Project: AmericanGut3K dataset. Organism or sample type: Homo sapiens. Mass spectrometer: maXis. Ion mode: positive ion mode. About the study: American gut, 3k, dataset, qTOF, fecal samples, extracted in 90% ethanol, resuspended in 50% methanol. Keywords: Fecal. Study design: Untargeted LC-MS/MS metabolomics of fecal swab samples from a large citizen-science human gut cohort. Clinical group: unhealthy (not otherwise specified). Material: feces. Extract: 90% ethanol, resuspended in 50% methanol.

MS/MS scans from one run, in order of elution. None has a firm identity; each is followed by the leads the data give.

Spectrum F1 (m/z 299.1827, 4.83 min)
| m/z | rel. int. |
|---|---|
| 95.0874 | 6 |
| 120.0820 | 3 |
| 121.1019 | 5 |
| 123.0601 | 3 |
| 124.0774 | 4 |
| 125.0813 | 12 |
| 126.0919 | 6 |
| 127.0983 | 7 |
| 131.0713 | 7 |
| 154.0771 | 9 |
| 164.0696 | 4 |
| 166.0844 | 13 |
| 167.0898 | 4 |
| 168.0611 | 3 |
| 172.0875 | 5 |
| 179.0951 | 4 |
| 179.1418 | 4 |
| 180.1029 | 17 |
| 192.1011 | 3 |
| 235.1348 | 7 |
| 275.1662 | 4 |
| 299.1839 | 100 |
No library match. No formula scored well. Fragments with one fitting formula: 127.0983 C5H11N4+.

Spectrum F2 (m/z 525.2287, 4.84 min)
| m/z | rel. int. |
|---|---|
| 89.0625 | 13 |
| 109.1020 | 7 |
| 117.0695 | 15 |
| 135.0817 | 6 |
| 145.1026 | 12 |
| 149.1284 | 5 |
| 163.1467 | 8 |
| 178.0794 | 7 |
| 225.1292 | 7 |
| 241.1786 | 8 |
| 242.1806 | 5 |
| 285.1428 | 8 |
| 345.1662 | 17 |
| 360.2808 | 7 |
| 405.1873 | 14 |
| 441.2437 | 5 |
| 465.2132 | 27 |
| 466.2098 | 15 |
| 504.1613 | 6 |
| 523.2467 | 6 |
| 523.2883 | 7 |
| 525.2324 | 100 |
Best ion formula, uncertain: C24H38NaO11+. A better scan would help confirm this.

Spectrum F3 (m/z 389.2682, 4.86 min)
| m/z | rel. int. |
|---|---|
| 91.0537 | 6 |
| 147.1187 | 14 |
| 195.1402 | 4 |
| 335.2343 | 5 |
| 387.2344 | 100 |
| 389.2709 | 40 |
The ion is C24H37O4+. A better scan would help confirm this. Some main peaks are unassigned, so the spectrum may be mixed.

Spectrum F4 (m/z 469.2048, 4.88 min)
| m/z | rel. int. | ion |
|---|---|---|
| 81.0736 | 2 |  |
| 91.0544 | 1 | C7H7+ |
| 119.0856 | 3 | C9H11+ |
| 121.1048 | 1 |  |
| 131.0888 | 1 |  |
| 135.1196 | 1 |  |
| 147.1167 | 21 | C11H15+ |
| 148.1204 | 4 |  |
| 165.1273 | 2 | C11H17O+ |
| 225.0019 | 4 |  |
| 283.1209 | 1 |  |
| 289.1382 | 3 |  |
| 290.1421 | 2 |  |
| 348.1917 | 1 |  |
| 349.1648 | 6 | C19H25O6+ |
| 407.2052 | 3 | C20H32NaO7+ |
| 409.1824 | 16 | C19H30NaO8+ |
| 410.1885 | 5 |  |
| 447.1702 | 2 |  |
| 466.2158 | 1 |  |
| 467.2228 | 13 |  |
| 469.2060 | 100 | C21H34NaO10+ precursor |
Best ion formula, uncertain: C21H34NaO10+. A better scan would help confirm this.

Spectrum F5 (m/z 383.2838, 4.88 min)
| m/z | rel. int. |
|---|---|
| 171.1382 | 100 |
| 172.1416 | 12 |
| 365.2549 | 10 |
Best ion formula, uncertain: C18H40NO7+. The selected precursor is its M+1 isotope peak.

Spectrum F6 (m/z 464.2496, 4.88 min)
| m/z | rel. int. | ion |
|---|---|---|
| 79.0552 | 6 | C6H7+ |
| 91.0541 | 9 | C7H7+ |
| 105.0701 | 11 | C8H9+ |
| 119.0855 | 20 | C9H11+ |
| 120.0901 | 7 |  |
| 145.1025 | 5 |  |
| 147.1168 | 100 | C11H15+ |
| 151.1131 | 7 |  |
| 201.1616 | 5 |  |
| 205.1642 | 4 |  |
| 207.1380 | 20 | C13H19O2+ |
| 240.1848 | 4 |  |
| 287.1499 | 5 | C14H23O6+ |
| 289.1469 | 4 |  |
| 347.1871 | 9 |  |
| 387.2017 | 45 | C19H31O8+ |
| 388.2035 | 8 |  |
| 407.1765 | 6 |  |
| 407.2074 | 10 |  |
| 419.2293 | 6 | C20H35O9+ |
| 428.3163 | 5 |  |
| 462.2661 | 4 |  |
Best ion formula, uncertain: C21H38NO10+.

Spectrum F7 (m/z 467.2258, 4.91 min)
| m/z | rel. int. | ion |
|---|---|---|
| 119.0860 | 7 | C9H11+ |
| 133.1014 | 5 |  |
| 141.0970 | 5 |  |
| 145.1005 | 5 | C11H13+ |
| 147.1172 | 43 | C11H15+ |
| 148.1182 | 6 |  |
| 171.1383 | 100 | C10H19O2+ |
| 187.1497 | 7 |  |
| 227.1368 | 4 |  |
| 287.1600 | 8 |  |
| 347.1898 | 13 |  |
| 349.1563 | 5 |  |
| 349.2029 | 4 |  |
| 387.1993 | 5 | C17H32NaO8+ |
| 407.2049 | 27 | C20H32NaO7+ |
| 408.2032 | 9 |  |
| 409.1916 | 6 |  |
| 447.1544 | 5 |  |
| 453.3089 | 20 |  |
| 465.2168 | 6 |  |
| 467.2249 | 98 | C22H36NaO9+ precursor |
Best ion formula, uncertain: C22H36NaO9+. A better scan would help confirm this.

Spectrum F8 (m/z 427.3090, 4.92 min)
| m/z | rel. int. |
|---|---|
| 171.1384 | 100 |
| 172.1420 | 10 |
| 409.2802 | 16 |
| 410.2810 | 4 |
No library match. Candidate ion formulas, none certain: C22H43N4O2S+ (score 0.13, explains 49%). Fragments with one fitting formula: 171.1384 C10H19O2+.
